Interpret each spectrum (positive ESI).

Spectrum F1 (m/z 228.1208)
high (above 30% of base peak): m/z 228.1204 [C9H19NNaO4+ precursor] 114.0915 [C6H12NO+]
mid (5-30%): m/z 158.1176 [C8H16NO2+ (loss of CH3NaO2)] 142.1225 [C8H16NO+ (loss of CH3NaO3)] 142.0393 84.0821 [C5H10N+]
low (below 5%): m/z 220.0666 200.9207 192.0786 188.9268 184.0891 178.0629 155.0717 151.0462 149.0722 115.0957 112.0770 [C6H10NO+] 100.0768 86.0976
Assignment: [M+Na]+ of C9H19NO4; a weak lead is Dexpanthenol, CC(C)(CO)C(O)C(=O)NCCCO or something close to it. This ion alone may not settle the call. Elutes at 0.6 min.

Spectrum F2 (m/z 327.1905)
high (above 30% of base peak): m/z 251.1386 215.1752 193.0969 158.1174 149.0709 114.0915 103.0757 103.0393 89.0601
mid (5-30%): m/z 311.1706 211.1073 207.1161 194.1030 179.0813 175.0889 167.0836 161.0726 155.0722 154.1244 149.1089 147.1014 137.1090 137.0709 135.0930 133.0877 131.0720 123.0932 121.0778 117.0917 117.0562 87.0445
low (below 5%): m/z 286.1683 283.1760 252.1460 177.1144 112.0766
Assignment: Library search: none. Candidate ion formulas, none certain: C16H27N2O5+ (89% of fragment height). By mass alone: 154.1244 C9H16NO+, 137.1090 C8H13N2+, 123.0932 C7H11N2+, 103.0393 C4H7O3+, 89.0601 C4H9O2+, 87.0445 C4H7O2+. Commonly read as 89.0601 (polyethylene glycol unit), though other structures fit. Elutes at 2.1 min.

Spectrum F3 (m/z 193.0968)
high (above 30% of base peak): m/z 193.0970 [C10H13N2O2+ precursor] 175.0501 147.0552 [C8H7N2O+ (loss of C2H6O)]
mid (5-30%): m/z 176.0537 150.0550 [C8H8NO2+ (loss of C2H5N)] 149.0708 [C8H9N2O+ (loss of C2H4O)] 148.0587 135.0439 [C8H7O2+ (loss of C2H6N2)] 132.0444 [C8H6NO+ (loss of C2H7NO)] 124.0758 [C7H10NO+ (loss of C3H3NO)] 121.0762 [C7H9N2+ (loss of C3H4O2)] 120.0446 [C7H6NO+ (loss of C3H7NO)] 112.1122 106.0655 [C7H8N+ (loss of C3H5NO2)]
low (below 5%): m/z 177.0665 175.0853 160.0504 150.0738 149.1073 135.0805 134.0475 123.0918 112.0760 104.0498 [C7H6N+ (loss of C3H7NO2)] 94.0656 92.0499
Assignment: Best ion formula, uncertain: C10H13N2O2+. Elutes at 2.8 min.

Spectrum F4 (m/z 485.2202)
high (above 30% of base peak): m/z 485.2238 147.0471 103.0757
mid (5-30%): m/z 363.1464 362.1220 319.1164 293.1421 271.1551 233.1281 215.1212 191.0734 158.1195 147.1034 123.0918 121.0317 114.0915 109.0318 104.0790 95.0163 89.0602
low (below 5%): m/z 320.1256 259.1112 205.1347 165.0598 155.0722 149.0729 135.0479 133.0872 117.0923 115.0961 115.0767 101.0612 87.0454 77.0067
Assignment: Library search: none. No confident formula. By mass alone: 123.0918 C7H11N2+, 89.0602 C4H9O2+. Elutes at 2.9 min.

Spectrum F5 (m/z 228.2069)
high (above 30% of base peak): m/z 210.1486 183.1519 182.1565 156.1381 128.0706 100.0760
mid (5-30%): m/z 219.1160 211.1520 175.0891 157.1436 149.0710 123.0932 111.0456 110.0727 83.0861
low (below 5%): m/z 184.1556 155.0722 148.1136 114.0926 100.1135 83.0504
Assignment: Best ion formula, uncertain: C12H26N3O+. This scan alone may not settle the call. Some main peaks are unassigned, so the spectrum may be mixed. Elutes at 3.0 min.

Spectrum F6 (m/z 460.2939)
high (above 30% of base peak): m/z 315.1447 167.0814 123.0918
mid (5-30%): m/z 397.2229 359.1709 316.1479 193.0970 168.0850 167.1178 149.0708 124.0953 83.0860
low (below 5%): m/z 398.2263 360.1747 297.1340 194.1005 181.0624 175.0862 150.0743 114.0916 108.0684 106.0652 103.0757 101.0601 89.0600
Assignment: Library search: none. No confident formula. By mass alone: 123.0918 C7H11N2+, 83.0860 C6H11+. Elutes at 3.4 min.

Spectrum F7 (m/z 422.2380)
high (above 30% of base peak): m/z 322.1086 321.1055 277.1154 217.1068 [C10H17O5+] 103.0757 [C5H11O2+] 99.0444 [C5H7O2+]
mid (5-30%): m/z 323.1111 303.0987 279.1252 278.1191 261.1370 218.1136 212.0950 193.0997 173.0806 171.0853 161.0828 155.0700 149.0729 147.1017 [C7H15O3+] 133.0875 [C6H13O3+] 123.0920 114.0929 111.0442 [C6H7O2+] 104.0803 97.0534 89.0611 [C4H9O2+] 87.0453 [C4H7O2+]
low (below 5%): m/z 321.0713 304.1015 219.0792 177.1140 129.0547 126.0920 101.0607 90.0646
Assignment: Best ion formula, uncertain: C19H36NO9+. Elutes at 3.4 min.

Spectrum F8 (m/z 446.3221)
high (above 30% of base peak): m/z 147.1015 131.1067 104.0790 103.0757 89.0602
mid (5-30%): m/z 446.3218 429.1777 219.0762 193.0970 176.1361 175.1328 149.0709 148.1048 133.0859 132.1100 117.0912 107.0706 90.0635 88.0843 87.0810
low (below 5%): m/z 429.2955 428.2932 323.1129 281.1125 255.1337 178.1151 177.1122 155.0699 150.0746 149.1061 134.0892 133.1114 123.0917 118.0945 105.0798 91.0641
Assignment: Best ion formula, uncertain: C20H46NO9+. What was isolated is the M+2 isotope of that ion. Elutes at 3.5 min.

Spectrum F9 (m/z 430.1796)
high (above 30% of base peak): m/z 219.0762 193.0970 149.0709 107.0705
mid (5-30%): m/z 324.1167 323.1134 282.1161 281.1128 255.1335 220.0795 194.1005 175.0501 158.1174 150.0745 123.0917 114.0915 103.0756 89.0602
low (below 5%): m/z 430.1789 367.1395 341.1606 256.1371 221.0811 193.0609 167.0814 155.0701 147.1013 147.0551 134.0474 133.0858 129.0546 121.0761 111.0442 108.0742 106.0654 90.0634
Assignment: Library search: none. Candidate ion formulas, none certain: C22H28N3O4S+ (95% of fragment height). By mass alone: 123.0917 C7H11N2+, 107.0705 C4H11O3+, 89.0602 C4H9O2+. Commonly read as 89.0602 (polyethylene glycol unit), though other structures fit. Elutes at 3.6 min.

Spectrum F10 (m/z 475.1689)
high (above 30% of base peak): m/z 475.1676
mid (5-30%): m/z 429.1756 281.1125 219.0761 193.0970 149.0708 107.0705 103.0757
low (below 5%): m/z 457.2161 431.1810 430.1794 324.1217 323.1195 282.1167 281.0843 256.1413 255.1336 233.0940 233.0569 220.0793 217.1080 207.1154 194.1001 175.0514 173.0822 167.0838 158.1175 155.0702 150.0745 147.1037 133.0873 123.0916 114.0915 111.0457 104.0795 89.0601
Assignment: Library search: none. No confident formula. Mass differences fit CO2 to 431.1810. By mass alone: 133.0873 C6H13O3+, 111.0457 C6H7O2+, 107.0705 C4H11O3+, 89.0601 C4H9O2+. Commonly read as 89.0601 (polyethylene glycol unit), though other structures fit. Elutes at 3.7 min.

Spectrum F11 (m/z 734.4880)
high (above 30% of base peak): m/z 147.1014 [C7H15O3+] 103.0757 [C5H11O2+] 89.0602 [C4H9O2+] 87.0445 [C4H7O2+]
mid (5-30%): m/z 734.4890 [C34H72NO15+ precursor] 173.1198 133.0860 [C6H13O3+] 129.0912 [C7H13O2+] 117.0911 [C6H13O2+] 104.0803 86.0977 85.0653 [C5H9O+]
low (below 5%): m/z 148.1057 130.0958 120.0819 114.0928 88.0486 84.0820
Assignment: Best ion formula, uncertain: C34H72NO15+. This spectrum alone may not be enough to confirm it. Elutes at 3.8 min.
Ranked candidates for C34H68O15 [M+NH4]+: CCCCCCCCOCCOCCOCCOCCOCCOCCOCCOCCOCCOCCOCCOCCOCC(=O)O: 33%; something else: 67%

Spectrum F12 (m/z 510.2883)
high (above 30% of base peak): m/z 217.1068 [C10H17O5+] 187.0964 [C9H15O4+] 147.1015 [C7H15O3+] 103.0757 [C5H11O2+] 89.0602 [C4H9O2+]
mid (5-30%): m/z 433.2062 [C20H33O10+ (loss of C3H11NO)] 403.1948 291.1475 261.1331 [C12H21O6+] 249.1330 [C11H21O6+] 191.0590 177.1146 173.0807 161.0829 155.0702 143.0703 [C7H11O3+] 133.0859 [C6H13O3+] 129.0546 [C6H9O3+] 115.0769 [C6H11O2+] 111.0443 [C6H7O2+] 104.0802 87.0446 [C4H7O2+]
low (below 5%): m/z 298.1581 288.1321 260.0860 249.1067 237.0907 218.1137 209.0724 199.0997 188.1027 148.1070 123.0931 117.0914 [C6H13O2+] 101.0613 83.0506
Assignment: Ion C23H44NO11+, likely [M+NH4]+ of C23H40O11; structure open. This scan alone may not settle the call. Elutes at 3.9 min.

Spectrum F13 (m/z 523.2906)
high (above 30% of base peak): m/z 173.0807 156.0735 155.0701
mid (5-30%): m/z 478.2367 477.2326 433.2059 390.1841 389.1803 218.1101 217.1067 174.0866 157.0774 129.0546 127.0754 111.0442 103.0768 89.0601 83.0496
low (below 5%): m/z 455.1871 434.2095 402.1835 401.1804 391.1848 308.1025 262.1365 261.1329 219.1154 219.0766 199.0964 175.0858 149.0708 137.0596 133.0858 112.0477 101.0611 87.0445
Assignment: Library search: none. No confident formula. By mass alone: 103.0768 C5H11O2+, 89.0601 C4H9O2+. Elutes at 4.2 min.

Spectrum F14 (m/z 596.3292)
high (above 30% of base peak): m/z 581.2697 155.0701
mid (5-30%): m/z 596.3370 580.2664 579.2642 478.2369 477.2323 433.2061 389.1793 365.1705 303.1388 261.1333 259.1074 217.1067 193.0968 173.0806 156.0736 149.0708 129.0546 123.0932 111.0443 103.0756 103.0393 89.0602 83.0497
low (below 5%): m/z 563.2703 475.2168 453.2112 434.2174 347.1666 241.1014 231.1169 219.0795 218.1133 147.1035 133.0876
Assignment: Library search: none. No confident formula. By mass alone: 123.0932 C7H11N2+, 103.0393 C4H7O3+, 89.0602 C4H9O2+. Elutes at 4.3 min.

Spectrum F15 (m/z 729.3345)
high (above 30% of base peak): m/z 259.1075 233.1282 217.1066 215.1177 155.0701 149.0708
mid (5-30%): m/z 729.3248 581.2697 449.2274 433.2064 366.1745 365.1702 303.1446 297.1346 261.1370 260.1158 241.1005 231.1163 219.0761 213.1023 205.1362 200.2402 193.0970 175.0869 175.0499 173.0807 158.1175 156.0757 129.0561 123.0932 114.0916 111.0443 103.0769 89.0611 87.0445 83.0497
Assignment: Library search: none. No confident formula. By mass alone: 123.0932 C7H11N2+, 103.0769 C5H11O2+, 89.0611 C4H9O2+, 87.0445 C4H7O2+. Elutes at 4.4 min.

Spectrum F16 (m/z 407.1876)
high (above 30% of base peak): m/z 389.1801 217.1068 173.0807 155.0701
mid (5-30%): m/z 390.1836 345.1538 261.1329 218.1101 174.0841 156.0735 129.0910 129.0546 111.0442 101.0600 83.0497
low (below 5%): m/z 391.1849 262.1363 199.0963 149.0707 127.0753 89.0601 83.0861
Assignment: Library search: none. Candidate ion formulas, none certain: C22H28FO6+ (93% of fragment height). Elutes at 4.5 min.

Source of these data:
Organism: Homo sapiens
Instrument: Q Exactive
Study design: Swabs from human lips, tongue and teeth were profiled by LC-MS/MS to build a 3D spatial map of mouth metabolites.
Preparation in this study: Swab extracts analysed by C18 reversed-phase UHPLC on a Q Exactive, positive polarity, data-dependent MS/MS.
Material: mouth swab
Method: C18 RP-UHPLC, Q Exactive, positive mode
Title: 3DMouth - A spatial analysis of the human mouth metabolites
